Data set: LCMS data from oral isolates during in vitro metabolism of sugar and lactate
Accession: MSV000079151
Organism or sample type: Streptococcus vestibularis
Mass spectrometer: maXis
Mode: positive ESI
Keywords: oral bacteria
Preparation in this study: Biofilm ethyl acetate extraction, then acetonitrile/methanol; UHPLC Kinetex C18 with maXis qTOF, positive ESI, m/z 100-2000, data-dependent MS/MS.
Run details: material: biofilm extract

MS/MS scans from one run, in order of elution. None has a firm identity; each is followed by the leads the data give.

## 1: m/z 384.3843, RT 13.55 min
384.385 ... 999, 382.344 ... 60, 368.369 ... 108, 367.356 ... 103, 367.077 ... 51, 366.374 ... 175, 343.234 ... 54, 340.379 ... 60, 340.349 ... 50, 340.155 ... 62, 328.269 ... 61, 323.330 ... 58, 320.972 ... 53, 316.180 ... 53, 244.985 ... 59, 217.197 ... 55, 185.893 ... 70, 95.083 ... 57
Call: Ion formula C24H50NO2+; adduct and structure open.

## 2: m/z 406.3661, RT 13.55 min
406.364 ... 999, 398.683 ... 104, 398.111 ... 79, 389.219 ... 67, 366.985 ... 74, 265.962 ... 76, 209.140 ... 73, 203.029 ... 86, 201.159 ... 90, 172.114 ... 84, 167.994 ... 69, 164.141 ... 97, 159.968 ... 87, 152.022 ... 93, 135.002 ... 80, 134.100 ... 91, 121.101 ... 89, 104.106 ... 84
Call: Ion formula C24H49NNaO2+; adduct and structure open. Another ion of the same compound would help confirm this.

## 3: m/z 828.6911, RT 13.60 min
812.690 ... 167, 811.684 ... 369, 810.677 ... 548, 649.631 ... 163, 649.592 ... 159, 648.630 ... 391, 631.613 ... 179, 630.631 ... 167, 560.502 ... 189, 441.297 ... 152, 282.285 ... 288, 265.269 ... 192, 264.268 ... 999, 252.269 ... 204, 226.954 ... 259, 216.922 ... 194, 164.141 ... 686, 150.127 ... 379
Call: Ion formula probably C48H94NO9+.
Structure candidates for C48H93NO9 [M+H]+, most likely first: CCCCCCCCCCCCCC=CC(O)C(COC1OC(CO)C(O)C(O)C1O)NC(=O)OCCCCCCCCCCCCCCCCCCCCCCC, p=8%; not listed, p=92%
Peaks: 150.127 C10H16N+; 164.141 C11H18N+; 252.269 C17H34N+; 264.268 C18H34N+; 441.297 C28H41O4+; 631.613 C46H79+; 648.630 C42H82NO3+; 649.592 C45H77O2+; 810.677 C48H92NO8+ (H2O lost)

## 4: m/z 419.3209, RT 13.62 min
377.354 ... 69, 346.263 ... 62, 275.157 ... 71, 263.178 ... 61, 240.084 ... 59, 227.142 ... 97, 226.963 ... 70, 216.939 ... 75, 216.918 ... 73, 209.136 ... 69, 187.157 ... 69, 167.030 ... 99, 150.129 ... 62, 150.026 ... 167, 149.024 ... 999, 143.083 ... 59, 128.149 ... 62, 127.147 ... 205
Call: Ion formula probably C26H43O4+. Likely class: Benzene and substituted derivatives.
Peaks: 127.147 C9H19+; 149.024 C8H5O3+; 227.142 C16H19O+

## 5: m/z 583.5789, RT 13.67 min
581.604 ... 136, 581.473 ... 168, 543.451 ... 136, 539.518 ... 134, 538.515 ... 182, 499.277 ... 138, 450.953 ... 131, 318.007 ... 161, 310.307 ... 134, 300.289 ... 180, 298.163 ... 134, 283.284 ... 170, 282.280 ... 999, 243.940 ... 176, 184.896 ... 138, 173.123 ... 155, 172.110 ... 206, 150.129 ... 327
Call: Ion formula probably C36H75N2O3+. Another ion of the same compound would help confirm this.

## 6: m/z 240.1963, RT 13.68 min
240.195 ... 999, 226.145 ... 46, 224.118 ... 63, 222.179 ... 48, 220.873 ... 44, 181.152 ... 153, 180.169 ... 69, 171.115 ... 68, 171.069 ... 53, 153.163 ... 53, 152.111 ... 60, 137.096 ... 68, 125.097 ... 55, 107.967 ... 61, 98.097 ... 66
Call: Ion formula probably C14H26NO2+. A better scan would help confirm this.

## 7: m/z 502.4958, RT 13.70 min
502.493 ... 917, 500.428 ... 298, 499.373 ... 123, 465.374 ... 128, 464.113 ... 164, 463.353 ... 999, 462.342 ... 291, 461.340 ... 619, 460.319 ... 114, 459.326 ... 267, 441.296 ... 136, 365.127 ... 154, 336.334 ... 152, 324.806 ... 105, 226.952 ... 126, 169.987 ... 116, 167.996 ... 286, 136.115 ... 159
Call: Ion formula probably C32H65NNaO+. Another ion of the same compound would help confirm this. Some main peaks are unassigned, so the spectrum may be mixed.

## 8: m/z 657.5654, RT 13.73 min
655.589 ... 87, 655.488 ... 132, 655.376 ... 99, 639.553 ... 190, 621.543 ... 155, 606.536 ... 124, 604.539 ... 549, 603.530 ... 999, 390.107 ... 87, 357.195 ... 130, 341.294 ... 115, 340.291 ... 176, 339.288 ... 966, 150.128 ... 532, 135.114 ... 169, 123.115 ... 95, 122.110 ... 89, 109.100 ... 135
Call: Ion formula probably C39H77O7+. A better scan would help confirm this.
Peaks: 109.100 C8H13+; 123.115 C9H15+; 339.288 C21H39O3+; 603.530 C39H71O4+ (3 H2O lost); 621.543 C39H73O5+ (2 H2O lost); 639.553 C39H75O6+ (H2O lost)

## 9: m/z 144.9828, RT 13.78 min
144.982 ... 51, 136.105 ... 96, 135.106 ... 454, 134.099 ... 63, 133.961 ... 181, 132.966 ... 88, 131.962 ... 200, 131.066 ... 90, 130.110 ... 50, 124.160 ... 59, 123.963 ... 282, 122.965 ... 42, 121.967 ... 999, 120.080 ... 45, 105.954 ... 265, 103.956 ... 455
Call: Likely inorganic or metal-containing ion.

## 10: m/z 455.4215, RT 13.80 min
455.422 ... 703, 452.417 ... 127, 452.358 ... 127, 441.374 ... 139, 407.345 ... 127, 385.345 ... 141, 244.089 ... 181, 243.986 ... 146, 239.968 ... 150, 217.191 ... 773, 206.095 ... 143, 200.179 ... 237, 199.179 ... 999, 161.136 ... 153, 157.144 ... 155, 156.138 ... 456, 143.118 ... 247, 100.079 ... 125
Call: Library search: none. Formula candidates: C27H55N2O3+ (score 0.28, explains 51%).

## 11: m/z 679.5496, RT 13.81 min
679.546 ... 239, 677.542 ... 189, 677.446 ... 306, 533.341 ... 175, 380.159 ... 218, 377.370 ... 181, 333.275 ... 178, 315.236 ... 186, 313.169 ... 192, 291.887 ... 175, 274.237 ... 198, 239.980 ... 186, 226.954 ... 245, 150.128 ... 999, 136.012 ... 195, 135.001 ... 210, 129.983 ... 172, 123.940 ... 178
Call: Ion formula probably C39H76NaO7+. Another ion of the same compound would help confirm this. Some main peaks are unassigned, so the spectrum may be mixed.

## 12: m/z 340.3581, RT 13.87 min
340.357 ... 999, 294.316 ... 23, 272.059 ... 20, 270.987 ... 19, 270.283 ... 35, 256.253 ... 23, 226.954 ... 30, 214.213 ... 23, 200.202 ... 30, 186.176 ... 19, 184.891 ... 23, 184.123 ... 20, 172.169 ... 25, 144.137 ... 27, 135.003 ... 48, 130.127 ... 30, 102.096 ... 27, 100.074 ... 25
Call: Ion formula probably C22H46NO+.

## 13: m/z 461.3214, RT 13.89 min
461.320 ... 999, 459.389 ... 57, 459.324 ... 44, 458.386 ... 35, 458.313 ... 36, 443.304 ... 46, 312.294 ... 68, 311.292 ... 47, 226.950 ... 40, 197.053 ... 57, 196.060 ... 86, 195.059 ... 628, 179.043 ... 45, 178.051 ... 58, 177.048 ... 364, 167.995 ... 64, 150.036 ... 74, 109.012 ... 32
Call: Ion C27H45N2O2S+, likely [M+H]+ of C27H44N2O2S; structure open. Likely class: Benzothiazoles.
Structure candidates for C27H44N2O2S [M+H]+, most likely first: CCCCCCCCCCCCCCCCCC(=O)OCCNc1nc2ccccc2s1 (in silico), p=14%; not listed, p=86%
Peaks: 109.012 C6H5S+; 150.036 C8H8NS+; 177.048 C9H9N2S+; 195.059 C9H11N2OS+; 311.292 C20H39O2+; 443.304 C27H43N2OS+ (H2O lost); 461.320 C27H45N2O2S+ (precursor)

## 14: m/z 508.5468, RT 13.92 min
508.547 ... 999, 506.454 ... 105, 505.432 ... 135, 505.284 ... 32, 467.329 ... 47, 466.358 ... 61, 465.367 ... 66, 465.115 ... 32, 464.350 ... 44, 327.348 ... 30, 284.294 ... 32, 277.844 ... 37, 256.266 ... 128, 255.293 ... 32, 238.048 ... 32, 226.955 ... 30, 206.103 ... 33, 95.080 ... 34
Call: Ion formula probably C34H70NO+. A better scan would help confirm this.

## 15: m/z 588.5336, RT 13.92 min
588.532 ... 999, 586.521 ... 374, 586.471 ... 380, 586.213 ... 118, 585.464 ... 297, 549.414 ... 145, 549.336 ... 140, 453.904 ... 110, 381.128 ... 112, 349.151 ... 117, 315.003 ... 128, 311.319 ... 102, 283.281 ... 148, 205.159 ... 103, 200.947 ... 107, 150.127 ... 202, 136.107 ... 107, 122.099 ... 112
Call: Ion formula probably C36H71NNaO3+. Another ion of the same compound would help confirm this.

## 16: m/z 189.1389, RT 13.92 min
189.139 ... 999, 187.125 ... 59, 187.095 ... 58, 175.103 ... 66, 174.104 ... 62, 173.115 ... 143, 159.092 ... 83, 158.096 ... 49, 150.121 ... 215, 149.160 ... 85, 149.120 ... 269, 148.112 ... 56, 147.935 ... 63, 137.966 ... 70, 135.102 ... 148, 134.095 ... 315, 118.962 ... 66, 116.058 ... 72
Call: Ion C12H17N2+, likely [M+H]+ of C12H16N2; structure open.

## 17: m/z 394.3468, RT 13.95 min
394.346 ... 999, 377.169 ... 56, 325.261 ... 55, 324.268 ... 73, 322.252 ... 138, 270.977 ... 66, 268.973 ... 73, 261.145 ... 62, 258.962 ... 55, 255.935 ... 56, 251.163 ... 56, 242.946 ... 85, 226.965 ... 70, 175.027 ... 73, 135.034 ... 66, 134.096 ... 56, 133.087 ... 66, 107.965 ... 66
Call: Ion formula probably C28H44N+. A better scan would help confirm this.

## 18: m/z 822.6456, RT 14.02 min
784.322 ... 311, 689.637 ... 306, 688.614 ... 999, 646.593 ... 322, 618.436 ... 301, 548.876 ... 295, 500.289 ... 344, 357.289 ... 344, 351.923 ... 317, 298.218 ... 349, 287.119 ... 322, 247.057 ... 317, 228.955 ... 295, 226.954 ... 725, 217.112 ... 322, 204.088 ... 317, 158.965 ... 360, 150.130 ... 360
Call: Ion formula probably C46H89NNaO9+. Another ion of the same compound would help confirm this.

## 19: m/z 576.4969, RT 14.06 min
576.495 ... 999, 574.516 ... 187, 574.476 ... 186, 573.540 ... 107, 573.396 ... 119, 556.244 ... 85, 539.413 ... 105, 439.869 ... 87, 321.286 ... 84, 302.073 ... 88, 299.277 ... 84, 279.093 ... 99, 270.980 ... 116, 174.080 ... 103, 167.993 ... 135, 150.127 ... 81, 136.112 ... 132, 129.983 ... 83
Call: Ion formula probably C34H67NNaO4+. Another ion of the same compound would help confirm this.

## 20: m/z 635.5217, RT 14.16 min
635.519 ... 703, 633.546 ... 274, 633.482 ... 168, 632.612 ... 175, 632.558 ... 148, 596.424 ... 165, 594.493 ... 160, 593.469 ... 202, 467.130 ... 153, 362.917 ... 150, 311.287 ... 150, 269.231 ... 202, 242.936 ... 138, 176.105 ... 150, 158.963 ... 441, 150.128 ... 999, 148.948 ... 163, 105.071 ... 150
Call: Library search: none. Formula: undetermined. Precursor loses C3H6 to 593.469. By mass alone: 150.128 C10H16N+.

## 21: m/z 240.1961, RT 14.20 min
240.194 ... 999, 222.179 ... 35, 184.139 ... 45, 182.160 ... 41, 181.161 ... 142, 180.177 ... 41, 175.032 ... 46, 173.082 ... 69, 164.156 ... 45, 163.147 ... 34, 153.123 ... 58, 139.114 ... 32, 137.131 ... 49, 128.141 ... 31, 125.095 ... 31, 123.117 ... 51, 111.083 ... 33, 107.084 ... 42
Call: Ion formula probably C14H26NO2+. A better scan would help confirm this.

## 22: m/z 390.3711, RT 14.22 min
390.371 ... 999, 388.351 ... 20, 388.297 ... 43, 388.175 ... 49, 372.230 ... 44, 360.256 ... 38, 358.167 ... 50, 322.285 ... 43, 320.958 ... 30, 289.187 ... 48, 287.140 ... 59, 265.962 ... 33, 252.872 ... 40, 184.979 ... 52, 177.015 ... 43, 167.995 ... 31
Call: Ion formula probably C24H49NNaO+. Another ion of the same compound would help confirm this.

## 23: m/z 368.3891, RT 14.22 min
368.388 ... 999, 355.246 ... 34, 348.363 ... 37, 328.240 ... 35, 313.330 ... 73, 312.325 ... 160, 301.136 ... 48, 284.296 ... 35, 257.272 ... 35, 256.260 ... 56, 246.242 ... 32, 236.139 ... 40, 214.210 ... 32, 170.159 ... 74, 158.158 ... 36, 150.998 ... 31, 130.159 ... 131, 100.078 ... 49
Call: Ion formula probably C24H50NO+.

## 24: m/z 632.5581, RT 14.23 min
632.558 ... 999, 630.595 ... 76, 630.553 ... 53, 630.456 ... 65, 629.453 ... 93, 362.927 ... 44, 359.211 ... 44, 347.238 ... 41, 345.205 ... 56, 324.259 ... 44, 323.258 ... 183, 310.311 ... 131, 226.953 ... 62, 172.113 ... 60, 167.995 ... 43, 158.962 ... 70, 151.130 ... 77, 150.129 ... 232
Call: Ion formula C38H75NNaO4+; adduct and structure open. Another ion of the same compound would help confirm this.

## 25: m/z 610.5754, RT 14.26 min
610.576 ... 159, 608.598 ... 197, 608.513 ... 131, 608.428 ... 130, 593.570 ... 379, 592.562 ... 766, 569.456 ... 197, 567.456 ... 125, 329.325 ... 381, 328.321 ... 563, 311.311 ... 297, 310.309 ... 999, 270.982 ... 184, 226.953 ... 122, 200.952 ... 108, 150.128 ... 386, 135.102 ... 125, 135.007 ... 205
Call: Probably Cer 38:1;O3, C38H75NO4, as [M+H]+.
Peaks: 135.102 C6H15O3+; 150.128 C10H16N+; 310.309 C20H40NO+; 328.321 C20H42NO2+; 592.562 C38H74NO3+ (H2O lost); 610.576 C38H76NO4+ (precursor)
